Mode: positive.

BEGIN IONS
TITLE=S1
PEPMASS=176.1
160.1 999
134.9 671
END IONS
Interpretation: Reads as inorganic or metal-containing ion. A better scan would help confirm this. (p = 0.78). Retention time: 891 s.

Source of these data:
MS platform: ABI Sciex 5600 TripleTOF
Run type: standard
Run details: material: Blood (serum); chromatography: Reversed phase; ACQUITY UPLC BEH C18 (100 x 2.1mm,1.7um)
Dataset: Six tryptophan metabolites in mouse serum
